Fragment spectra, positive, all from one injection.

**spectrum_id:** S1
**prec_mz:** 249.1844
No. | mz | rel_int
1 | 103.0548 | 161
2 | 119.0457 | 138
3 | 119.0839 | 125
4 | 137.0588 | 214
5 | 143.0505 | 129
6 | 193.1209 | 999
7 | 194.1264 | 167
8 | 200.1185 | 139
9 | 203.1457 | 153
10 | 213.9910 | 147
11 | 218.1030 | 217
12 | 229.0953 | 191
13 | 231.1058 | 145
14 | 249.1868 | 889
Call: Likely formula C16H24O2 ([M+H]+, ion C16H25O2+). Observed at 366 s.

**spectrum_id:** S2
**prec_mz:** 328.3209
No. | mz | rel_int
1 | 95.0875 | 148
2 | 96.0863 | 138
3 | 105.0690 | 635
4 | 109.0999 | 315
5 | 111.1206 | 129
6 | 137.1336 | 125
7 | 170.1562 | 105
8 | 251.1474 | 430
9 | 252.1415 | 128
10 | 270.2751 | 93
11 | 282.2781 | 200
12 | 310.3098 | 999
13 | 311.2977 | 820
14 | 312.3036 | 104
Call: [M+H]+ of C20H41NO2; a weak lead is NAE 18:0, CCCCCCCCCCCCCCCCCC(=O)NCCO or something close to it. (p = 0.56). Observed at 452 s.
Candidates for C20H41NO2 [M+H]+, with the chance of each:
  NAE 18:0, CCCCCCCCCCCCCCCCCC(=O)NCCO, p=0.56
  something else, p=0.44
Fragment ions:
  105.0690 C8H9+
  109.0999 C8H13+
  137.1336 C10H17+
  282.2781 C18H36NO+ loss of C2H6O
  310.3098 C20H40NO+ loss of H2O

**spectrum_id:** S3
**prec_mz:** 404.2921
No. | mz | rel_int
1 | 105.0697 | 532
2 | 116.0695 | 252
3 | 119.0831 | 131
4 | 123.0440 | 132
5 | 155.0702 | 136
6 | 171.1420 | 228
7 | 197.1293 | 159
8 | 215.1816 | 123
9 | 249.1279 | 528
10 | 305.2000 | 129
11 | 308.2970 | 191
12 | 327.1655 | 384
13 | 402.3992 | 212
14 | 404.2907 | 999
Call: Ion formula probably C26H39NNaO+. Another ion of the same compound would help confirm this. Observed at 453 s.

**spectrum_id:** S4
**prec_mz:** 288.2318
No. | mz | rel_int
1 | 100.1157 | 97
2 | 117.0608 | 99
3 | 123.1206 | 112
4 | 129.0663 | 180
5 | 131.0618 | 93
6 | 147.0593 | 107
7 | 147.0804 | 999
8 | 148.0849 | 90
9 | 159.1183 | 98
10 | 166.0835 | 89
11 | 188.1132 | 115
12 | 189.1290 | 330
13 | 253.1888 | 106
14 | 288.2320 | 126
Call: Ion formula probably C19H30NO+. (p = 0.81). Observed at 371 s.
Fragment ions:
  147.0804 C10H11O+
  288.2320 C19H30NO+ (precursor)

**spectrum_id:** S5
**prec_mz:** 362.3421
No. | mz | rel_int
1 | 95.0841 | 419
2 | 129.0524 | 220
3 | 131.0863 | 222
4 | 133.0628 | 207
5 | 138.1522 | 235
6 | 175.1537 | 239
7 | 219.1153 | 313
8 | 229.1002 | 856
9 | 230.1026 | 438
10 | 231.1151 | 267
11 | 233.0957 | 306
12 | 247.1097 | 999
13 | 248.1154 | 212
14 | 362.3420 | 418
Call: Ion formula probably C24H44NO+. Some main peaks are unassigned, so the spectrum may be mixed. Observed at 417 s.

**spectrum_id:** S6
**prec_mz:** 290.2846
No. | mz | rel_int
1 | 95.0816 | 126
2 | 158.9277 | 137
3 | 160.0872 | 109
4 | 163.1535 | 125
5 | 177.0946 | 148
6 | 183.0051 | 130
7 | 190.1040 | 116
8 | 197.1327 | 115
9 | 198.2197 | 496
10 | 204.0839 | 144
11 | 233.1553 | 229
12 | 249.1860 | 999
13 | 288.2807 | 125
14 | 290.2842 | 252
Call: Ion formula probably C20H36N+. A better scan would help confirm this. Some main peaks are unassigned, so the spectrum may be mixed. Observed at 353 s.

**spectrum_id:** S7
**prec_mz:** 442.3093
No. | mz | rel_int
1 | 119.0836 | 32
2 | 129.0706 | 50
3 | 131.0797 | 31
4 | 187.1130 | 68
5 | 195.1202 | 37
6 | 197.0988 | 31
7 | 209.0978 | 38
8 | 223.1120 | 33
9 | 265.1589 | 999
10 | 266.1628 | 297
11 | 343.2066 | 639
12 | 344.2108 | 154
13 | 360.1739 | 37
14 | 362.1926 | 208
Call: Ion formula probably C31H40NO+. (p = 0.54). Observed at 360 s.
Fragment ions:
  129.0706 C10H9+
  187.1130 C13H15O+
  265.1589 C19H21O+
  343.2066 C25H27O+ loss of C6H13N

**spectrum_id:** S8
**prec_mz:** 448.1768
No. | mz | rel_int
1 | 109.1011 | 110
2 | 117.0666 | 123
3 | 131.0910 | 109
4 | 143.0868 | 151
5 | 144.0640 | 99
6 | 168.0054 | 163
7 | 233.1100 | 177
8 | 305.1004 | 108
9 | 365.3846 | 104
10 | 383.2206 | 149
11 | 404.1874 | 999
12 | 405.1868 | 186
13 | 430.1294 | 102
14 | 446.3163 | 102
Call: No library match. No confident formula. Losses from the precursor: CO2 to 404.1874. By mass alone: 109.1011 C8H13+. Observed at 392 s.

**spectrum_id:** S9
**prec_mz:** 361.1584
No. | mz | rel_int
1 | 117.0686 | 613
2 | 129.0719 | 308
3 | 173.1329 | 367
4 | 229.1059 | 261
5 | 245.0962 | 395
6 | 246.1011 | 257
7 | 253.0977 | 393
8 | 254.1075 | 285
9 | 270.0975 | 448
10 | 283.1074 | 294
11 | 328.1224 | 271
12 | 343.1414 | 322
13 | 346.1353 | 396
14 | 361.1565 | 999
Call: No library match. Candidate ion formulas, none certain: C19H25N2O3S+ (score 0.22, explains 90%). Losses from the precursor: C3H9NO2 to 270.0975. By mass alone: 173.1329 C13H17+. Observed at 397 s.

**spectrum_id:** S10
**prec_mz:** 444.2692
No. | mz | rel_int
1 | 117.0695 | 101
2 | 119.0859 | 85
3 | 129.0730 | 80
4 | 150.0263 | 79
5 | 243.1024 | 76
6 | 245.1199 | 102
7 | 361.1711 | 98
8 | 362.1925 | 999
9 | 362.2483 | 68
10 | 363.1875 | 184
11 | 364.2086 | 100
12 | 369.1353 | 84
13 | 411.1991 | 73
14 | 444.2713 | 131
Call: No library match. No confident formula. By mass alone: 119.0859 C9H11+. Observed at 353 s.

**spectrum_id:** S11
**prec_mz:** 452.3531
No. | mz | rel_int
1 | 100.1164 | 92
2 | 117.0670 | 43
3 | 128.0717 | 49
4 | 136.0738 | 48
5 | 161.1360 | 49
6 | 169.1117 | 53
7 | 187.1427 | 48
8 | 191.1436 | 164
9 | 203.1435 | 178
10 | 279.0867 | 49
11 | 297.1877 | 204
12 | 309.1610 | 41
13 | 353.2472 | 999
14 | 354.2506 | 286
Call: Ion formula probably C30H46NO2+. A better scan would help confirm this. (p = 0.78). Observed at 351 s.
Fragment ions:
  128.0717 C6H10NO2+
  191.1436 C13H19O+
  203.1435 C14H19O+
  353.2472 C24H33O2+ loss of C6H13N

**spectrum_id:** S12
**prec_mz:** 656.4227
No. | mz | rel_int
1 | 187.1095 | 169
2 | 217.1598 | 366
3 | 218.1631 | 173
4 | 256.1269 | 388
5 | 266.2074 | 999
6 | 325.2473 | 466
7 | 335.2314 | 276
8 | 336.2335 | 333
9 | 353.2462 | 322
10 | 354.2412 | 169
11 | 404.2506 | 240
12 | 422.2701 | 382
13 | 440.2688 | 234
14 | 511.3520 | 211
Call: Likely formula C32H57N5O9 ([M+H]+, ion C32H58N5O9+). (p = 0.74). Observed at 373 s.
Candidates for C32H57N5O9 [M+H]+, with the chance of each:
  Stephensiolide G, CCCCCCCCCCCC(=O)NC1C(=O)NC(CO)C(=O)NC(CO)C(=O)NC(C(C)C)C(=O)NC(C(C)C)C(=O)OC1C, p=0.20
  something else, p=0.80
Fragment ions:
  217.1598 C15H21O+
  266.2074 C11H28N3O4+
  325.2473 C18H33N2O3+
  336.2335 C23H30NO+
  440.2688 C17H38N5O8+

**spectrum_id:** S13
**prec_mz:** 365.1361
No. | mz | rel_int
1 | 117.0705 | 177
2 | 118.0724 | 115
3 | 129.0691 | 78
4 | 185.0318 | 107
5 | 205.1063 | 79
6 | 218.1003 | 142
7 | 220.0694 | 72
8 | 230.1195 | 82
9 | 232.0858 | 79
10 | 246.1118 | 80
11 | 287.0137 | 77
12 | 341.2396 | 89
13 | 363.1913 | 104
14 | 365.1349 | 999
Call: Ion formula probably C20H22NaO5+. Another ion of the same compound would help confirm this. Observed at 375 s.

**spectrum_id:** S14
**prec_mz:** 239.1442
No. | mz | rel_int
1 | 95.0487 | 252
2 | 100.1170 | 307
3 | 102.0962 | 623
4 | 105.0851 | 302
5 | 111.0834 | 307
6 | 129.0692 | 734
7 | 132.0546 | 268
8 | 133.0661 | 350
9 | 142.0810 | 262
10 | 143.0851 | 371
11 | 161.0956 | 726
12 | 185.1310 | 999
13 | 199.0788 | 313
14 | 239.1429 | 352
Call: Ion formula probably C17H19O+. A better scan would help confirm this. Some main peaks are unassigned, so the spectrum may be mixed. Observed at 408 s.

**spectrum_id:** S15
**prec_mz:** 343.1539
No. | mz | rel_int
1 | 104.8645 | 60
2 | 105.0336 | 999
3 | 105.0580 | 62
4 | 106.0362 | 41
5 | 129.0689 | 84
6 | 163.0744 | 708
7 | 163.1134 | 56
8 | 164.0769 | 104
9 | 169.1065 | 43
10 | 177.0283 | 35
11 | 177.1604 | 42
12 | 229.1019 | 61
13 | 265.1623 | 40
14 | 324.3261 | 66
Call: [M+H]+ of C20H22O5; a weak lead is Di(propylene glycol) dibenzoate, CC(COCC(C)OC(=O)c1ccccc1)OC(=O)c1ccccc1 or something close to it. Class: Benzene and substituted derivatives. (p = 0.57). Observed at 376 s.
Candidates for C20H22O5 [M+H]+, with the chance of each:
  Di(propylene glycol) dibenzoate, CC(COCC(C)OC(=O)c1ccccc1)OC(=O)c1ccccc1, p=0.43
  2-(2-benzoyloxypropoxy)propyl benzoate, CC(COC(=O)c1ccccc1)OCC(C)OC(=O)c1ccccc1, p=0.11
  3-(2-benzoyloxypropoxy)propyl benzoate, CC(COCCCOC(=O)c1ccccc1)OC(=O)c1ccccc1, p=0.11
  3-(3-benzoyloxypropoxy)propyl benzoate, O=C(OCCCOCCCOC(=O)c1ccccc1)c1ccccc1, p=0.11
  something else, p=0.24
Fragment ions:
  105.0336 C7H5O+
  129.0689 C10H9+
  163.0744 C10H11O2+
  229.1019 C18H13+

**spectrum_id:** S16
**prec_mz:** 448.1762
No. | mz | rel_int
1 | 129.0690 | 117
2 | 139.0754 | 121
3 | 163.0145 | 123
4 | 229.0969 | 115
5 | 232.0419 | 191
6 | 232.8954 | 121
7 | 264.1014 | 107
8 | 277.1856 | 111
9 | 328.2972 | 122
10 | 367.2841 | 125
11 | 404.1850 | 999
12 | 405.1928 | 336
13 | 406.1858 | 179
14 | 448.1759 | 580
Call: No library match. No confident formula. Losses from the precursor: CO2 to 404.1850. Observed at 394 s.

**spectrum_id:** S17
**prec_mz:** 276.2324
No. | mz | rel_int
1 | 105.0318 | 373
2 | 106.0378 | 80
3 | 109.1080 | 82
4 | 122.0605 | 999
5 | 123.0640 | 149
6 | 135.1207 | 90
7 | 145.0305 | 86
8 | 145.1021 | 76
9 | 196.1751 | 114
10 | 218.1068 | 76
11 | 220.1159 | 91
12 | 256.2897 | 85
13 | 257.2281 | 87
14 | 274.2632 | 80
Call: Likely formula C18H29NO ([M+H]+, ion C18H30NO+). (p = 0.79). Observed at 412 s.
Fragment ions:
  122.0605 C7H8NO+
  145.1021 C11H13+

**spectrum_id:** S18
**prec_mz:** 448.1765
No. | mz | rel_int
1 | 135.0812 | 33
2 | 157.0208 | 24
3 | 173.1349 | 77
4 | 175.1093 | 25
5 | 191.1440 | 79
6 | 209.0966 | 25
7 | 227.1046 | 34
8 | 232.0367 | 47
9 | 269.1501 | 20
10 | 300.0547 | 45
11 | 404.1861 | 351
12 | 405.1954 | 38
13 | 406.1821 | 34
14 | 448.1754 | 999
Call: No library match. No confident formula. Losses from the precursor: CO2 to 404.1861. By mass alone: 135.0812 C9H11O+. Observed at 399 s.

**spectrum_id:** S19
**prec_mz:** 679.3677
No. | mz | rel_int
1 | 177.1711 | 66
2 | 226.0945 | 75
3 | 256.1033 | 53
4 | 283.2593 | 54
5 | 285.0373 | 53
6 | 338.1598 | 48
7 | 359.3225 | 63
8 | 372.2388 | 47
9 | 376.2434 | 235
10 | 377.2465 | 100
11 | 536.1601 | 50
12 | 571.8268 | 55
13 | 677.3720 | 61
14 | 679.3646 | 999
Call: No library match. No confident formula. Observed at 414 s.

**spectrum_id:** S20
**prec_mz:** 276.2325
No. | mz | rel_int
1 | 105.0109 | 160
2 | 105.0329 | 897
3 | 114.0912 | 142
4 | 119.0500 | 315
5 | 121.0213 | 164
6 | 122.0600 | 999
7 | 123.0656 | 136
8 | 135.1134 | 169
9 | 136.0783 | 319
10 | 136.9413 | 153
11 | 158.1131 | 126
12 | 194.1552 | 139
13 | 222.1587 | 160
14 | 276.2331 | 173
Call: Likely formula C18H29NO ([M+H]+, ion C18H30NO+). (p = 0.81). Observed at 402 s.
Fragment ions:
  105.0329 C7H5O+
  114.0912 C6H12NO+
  119.0500 C8H7O+
  122.0600 C7H8NO+
  194.1552 C12H20NO+ loss of C6H10
  276.2331 C18H30NO+ (precursor)

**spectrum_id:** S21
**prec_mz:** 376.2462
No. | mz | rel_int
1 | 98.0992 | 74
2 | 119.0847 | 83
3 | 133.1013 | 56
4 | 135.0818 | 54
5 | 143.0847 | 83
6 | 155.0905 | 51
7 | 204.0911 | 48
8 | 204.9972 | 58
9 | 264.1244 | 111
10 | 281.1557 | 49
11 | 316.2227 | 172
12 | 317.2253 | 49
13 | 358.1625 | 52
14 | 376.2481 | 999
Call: Ion formula probably C20H35NNaO4+. A better scan would help confirm this. Observed at 414 s.

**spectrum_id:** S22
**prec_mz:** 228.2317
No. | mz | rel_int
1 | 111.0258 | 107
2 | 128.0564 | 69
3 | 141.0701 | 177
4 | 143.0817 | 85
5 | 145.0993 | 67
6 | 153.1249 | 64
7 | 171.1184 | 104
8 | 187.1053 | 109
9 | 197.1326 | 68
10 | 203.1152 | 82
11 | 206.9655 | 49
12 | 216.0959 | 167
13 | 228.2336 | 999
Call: Ion formula probably C14H30NO+. A better scan would help confirm this. Observed at 386 s.

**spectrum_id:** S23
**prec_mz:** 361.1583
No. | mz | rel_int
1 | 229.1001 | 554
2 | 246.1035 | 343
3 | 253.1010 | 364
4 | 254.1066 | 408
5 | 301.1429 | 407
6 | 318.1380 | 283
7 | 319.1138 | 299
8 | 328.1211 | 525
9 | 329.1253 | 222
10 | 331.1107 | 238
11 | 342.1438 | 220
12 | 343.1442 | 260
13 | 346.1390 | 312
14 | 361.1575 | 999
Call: Ion formula probably C27H21O+. Observed at 392 s.

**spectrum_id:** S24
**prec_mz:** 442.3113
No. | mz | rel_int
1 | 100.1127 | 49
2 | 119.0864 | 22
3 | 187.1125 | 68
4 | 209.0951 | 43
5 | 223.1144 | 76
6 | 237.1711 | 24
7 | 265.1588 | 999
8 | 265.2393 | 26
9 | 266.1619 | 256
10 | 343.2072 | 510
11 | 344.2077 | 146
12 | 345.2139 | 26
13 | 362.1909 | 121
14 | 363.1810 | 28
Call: Ion formula probably C31H40NO+. (p = 0.54). Observed at 362 s.
Fragment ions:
  100.1127 C6H14N+
  187.1125 C13H15O+
  209.0951 C15H13O+
  265.1588 C19H21O+
  343.2072 C25H27O+ loss of C6H13N

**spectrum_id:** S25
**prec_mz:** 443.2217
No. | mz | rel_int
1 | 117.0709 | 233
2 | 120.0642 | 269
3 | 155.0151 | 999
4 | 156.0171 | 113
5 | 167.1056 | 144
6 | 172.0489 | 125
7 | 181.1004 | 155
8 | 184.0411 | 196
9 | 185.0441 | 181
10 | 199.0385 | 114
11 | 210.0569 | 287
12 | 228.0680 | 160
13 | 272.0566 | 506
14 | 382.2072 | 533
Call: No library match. No confident formula. By mass alone: 120.0642 C4H10NO3+, 117.0709 C9H9+. Observed at 398 s.

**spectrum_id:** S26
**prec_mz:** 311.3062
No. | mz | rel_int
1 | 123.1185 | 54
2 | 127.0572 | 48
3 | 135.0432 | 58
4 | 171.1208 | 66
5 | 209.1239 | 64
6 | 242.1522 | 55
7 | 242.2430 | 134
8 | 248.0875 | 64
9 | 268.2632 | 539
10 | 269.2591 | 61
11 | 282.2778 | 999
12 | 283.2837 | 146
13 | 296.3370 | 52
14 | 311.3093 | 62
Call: Likely formula C19H38N2O ([M+H]+, ion C19H39N2O+). A better scan would help confirm this. (p = 0.77). Observed at 341 s.
Fragment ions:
  268.2632 C17H34NO+ loss of C2H5N
  269.2591 C16H33N2O+ loss of C3H6
  282.2778 C18H36NO+ loss of CH3N

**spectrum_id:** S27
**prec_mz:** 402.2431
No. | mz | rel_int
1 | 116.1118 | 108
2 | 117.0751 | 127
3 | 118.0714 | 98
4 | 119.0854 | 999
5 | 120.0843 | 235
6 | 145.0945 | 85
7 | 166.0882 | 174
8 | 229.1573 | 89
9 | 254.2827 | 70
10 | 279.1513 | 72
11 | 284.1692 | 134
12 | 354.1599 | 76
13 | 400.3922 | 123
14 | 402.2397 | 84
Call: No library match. No confident formula. By mass alone: 119.0854 C9H11+. Observed at 435 s.

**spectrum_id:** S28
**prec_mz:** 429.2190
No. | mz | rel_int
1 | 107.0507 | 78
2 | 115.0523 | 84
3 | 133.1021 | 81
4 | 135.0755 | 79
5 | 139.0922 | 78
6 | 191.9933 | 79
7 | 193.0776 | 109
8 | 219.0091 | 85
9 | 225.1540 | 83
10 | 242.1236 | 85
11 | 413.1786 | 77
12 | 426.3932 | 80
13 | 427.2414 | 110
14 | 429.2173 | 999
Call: Ion formula probably C30H30NaO+. Another ion of the same compound would help confirm this. Observed at 448 s.

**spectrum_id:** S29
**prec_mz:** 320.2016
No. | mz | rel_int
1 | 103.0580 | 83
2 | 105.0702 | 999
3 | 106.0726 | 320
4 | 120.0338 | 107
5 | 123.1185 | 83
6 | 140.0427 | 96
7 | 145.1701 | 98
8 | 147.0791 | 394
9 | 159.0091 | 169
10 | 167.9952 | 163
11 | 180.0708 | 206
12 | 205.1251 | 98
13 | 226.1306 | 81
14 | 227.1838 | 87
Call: Ion formula probably C22H26NO+. A better scan would help confirm this. (p = 0.81). Observed at 407 s.
Fragment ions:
  105.0702 C8H9+
  147.0791 C10H11O+

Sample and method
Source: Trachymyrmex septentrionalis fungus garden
Instrument: maXis
Method: reverse phase C18, ESI positive, maXis Q-TOF
Extract: dichloromethane-methanol 2:1
Latitude and longitude as deposited: 34.58 N, 78.45 W
Material: fungus garden
Project: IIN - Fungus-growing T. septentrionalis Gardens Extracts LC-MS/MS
